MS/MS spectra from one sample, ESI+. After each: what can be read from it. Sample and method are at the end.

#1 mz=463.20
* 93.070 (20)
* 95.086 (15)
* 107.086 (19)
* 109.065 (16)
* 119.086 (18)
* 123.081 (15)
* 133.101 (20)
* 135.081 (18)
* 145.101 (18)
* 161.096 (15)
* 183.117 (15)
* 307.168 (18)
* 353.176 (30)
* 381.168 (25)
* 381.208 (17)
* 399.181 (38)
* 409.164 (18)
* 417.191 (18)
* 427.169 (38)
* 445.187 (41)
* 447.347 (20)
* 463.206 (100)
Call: Low-mass fragments fit 145.101 C11H13+, 135.081 C9H11O+, 133.101 C10H13+, 123.081 C8H11O+, 119.086 C9H11+, 109.065 C7H9O+, 107.086 C8H11+, 95.086 C7H11+, 93.070 C7H9+. No confident formula. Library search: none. Observed at 5.9 min.

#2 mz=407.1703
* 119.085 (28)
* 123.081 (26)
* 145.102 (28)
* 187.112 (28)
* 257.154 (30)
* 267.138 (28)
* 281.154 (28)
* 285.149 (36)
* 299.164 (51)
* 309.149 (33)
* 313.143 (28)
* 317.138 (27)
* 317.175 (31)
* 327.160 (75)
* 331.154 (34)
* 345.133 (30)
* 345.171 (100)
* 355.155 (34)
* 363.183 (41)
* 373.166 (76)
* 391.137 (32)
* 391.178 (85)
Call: Low-mass fragments fit 145.102 C11H13+, 123.081 C8H11O+, 119.085 C9H11+. No confident formula. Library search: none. Observed at 5.9 min.

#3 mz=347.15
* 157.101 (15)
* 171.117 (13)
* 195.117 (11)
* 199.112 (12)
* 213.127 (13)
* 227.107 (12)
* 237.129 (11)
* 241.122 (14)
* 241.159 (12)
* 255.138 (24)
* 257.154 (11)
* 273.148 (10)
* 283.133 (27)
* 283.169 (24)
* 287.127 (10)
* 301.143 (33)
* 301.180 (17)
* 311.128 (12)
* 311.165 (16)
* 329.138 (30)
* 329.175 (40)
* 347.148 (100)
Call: Low-mass fragments fit 171.117 C13H15+, 157.101 C12H13+. No confident formula. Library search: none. Observed at 5.9 min.

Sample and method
Source given for the study: environmental samples
Instrument: Q Exactive
Preparation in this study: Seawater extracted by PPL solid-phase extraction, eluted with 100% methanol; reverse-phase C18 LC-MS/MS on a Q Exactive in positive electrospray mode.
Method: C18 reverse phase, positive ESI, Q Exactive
Latitude and longitude as deposited: 34.85 N, 121.45 W
Material: seawater dissolved organic matter
Extract: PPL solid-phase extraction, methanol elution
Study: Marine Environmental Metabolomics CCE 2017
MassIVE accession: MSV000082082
